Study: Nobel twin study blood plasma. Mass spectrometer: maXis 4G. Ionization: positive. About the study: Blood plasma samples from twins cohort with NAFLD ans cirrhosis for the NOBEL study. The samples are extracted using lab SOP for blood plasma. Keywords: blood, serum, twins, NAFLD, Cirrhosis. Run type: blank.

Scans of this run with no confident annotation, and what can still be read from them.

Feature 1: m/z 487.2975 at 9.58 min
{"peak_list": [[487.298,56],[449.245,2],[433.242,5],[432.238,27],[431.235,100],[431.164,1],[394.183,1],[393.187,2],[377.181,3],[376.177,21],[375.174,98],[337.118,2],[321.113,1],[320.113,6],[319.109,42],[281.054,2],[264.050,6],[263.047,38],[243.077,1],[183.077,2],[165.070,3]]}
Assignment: Ion C29H44O4P+, likely [M+H]+ of C29H43O4P; structure open. This scan alone may not settle the call. Estimated probability 0.74.
Chance of each structure for C29H43O4P [M+H]+: CC(C)(C)c1cc2c(c(C(C)(C)C)c1)OP(=O)(O)Oc1c(cc(C(C)(C)C)cc1C(C)(C)C)C2 32% | none of these 68%
Peak formulas, by exact mass: 487.298: C29H44O4P+ precursor | 431.235: C25H36O4P+ (C4H8 lost) | 319.109: C17H20O4P+ | 263.047: C13H12O4P+

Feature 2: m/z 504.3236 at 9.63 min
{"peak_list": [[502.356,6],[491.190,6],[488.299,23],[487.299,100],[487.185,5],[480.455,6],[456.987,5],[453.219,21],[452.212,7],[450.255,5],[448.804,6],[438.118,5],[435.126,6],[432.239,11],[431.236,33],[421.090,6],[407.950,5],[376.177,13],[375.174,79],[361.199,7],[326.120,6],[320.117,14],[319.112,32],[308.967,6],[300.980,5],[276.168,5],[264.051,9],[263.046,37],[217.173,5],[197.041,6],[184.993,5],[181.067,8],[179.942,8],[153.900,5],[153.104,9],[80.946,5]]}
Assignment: Ion formula probably C29H47NO4P+. Another ion of the same compound would help confirm this. Estimated probability 0.80.
Peak formulas, by exact mass: 487.299: C29H44O4P+ (NH3 lost) | 431.236: C25H36O4P+ (C4H11N lost) | 263.046: C13H12O4P+

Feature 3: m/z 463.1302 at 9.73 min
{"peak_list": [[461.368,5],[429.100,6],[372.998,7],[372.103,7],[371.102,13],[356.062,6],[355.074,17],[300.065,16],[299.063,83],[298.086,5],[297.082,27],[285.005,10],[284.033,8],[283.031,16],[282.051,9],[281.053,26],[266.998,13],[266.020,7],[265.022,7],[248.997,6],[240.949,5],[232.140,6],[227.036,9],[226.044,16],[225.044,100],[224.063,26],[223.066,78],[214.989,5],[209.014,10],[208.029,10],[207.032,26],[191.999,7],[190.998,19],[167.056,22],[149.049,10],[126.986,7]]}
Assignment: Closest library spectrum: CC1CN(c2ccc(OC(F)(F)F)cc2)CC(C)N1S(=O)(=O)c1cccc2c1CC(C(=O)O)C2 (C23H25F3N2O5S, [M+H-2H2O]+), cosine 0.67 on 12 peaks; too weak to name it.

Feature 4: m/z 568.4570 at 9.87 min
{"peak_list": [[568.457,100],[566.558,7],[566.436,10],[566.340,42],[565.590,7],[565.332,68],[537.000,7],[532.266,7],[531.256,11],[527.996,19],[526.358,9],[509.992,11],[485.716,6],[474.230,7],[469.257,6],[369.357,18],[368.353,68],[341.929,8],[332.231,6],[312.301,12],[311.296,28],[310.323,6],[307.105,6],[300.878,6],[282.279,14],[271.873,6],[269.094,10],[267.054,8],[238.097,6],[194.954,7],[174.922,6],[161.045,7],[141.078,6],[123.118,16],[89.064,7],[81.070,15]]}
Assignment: Ion formula probably C33H62NO6+.

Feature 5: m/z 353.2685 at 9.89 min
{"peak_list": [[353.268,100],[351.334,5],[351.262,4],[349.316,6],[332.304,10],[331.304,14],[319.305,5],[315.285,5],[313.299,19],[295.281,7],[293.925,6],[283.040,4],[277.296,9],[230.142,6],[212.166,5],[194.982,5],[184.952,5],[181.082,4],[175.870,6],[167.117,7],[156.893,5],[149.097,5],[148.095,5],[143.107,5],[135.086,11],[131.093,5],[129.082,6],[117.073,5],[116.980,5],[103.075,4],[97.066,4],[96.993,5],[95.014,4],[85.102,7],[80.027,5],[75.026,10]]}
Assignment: Unassigned.

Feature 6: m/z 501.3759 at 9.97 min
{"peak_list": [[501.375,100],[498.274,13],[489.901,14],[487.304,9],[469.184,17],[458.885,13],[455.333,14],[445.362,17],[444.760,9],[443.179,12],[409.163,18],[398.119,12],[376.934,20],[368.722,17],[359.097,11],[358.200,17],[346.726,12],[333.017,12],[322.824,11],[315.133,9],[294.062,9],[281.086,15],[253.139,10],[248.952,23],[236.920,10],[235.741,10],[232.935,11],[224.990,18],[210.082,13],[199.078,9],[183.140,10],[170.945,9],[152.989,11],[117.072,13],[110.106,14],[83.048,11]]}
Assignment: Ion formula probably C26H54NaO7+. Another ion of the same compound would help confirm this. Much of the strong signal is not assigned to this ion.

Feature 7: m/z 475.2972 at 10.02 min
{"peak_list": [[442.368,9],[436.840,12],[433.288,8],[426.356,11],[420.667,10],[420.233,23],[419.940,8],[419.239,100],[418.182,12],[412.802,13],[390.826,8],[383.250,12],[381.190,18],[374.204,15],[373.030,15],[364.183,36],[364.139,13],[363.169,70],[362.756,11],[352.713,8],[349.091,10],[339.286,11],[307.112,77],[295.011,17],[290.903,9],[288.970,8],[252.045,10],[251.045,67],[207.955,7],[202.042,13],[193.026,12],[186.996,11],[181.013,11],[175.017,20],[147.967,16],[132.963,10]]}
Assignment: Ion formula probably C28H44O4P+.

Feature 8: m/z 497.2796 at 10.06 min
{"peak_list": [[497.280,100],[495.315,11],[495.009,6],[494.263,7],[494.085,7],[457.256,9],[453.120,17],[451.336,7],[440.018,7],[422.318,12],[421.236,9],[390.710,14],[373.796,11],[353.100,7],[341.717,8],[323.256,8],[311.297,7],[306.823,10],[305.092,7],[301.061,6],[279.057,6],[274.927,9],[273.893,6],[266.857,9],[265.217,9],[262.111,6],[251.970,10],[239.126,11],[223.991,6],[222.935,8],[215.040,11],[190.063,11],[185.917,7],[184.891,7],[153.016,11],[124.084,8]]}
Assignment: Ion formula C28H43NaO4P+; adduct and structure open. Another ion of the same compound would help confirm this.

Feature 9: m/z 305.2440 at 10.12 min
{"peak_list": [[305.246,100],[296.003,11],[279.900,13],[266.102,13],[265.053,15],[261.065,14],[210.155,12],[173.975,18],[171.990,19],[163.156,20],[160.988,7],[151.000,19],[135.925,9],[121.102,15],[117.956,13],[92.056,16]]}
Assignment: Ion formula probably C18H34NaO2+. Another ion of the same compound would help confirm this. Much of the strong signal is not assigned to this ion.

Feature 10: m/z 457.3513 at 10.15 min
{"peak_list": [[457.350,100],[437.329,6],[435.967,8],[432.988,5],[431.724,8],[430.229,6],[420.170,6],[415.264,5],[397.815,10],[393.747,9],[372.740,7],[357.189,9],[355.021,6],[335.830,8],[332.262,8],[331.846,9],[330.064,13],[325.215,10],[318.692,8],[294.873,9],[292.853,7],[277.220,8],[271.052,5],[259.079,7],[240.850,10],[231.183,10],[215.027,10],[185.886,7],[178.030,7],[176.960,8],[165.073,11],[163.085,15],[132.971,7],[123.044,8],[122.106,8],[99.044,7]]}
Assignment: Ion formula probably C24H50NaO6+. Another ion of the same compound would help confirm this.

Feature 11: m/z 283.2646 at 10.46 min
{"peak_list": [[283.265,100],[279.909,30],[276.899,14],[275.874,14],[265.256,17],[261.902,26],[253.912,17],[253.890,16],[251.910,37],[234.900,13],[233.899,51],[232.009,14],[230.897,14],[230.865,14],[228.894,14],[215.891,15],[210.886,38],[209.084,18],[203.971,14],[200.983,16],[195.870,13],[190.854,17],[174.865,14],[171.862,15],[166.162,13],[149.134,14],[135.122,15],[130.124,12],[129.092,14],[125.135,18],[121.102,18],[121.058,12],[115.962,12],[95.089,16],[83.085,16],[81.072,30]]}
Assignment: Ion formula C18H35O2+; adduct and structure open. This scan alone may not settle the call. Much of the strong signal is not assigned to this ion.

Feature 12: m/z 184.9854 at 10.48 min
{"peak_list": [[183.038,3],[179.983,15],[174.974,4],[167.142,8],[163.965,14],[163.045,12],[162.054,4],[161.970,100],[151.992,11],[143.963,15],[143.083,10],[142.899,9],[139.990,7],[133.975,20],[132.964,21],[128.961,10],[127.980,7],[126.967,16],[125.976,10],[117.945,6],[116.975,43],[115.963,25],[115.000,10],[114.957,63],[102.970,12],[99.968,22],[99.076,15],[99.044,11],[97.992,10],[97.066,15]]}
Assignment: Likely inorganic or metal-containing ion. Estimated probability 0.65.

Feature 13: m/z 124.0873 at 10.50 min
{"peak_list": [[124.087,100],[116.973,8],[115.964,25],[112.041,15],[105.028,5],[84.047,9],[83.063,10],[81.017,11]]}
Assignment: Ion formula C6H10N3+; adduct and structure open. This scan alone may not settle the call.

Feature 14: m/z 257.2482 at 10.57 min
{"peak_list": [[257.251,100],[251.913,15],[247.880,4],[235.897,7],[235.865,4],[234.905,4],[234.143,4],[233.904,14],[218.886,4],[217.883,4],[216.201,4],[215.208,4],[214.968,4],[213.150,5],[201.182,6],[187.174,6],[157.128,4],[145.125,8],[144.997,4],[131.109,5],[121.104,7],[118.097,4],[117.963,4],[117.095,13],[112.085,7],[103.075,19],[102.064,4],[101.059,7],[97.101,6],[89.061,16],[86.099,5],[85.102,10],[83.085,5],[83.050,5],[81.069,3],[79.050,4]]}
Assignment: Unknown.

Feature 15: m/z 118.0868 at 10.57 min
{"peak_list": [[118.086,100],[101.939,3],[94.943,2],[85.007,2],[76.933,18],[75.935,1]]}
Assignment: Ion formula probably C5H12NO2+. This scan alone may not settle the call.

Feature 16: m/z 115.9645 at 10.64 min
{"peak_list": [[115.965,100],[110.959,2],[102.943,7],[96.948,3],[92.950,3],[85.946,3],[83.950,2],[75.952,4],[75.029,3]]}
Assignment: Likely inorganic or metal-containing ion. Estimated probability 0.65.
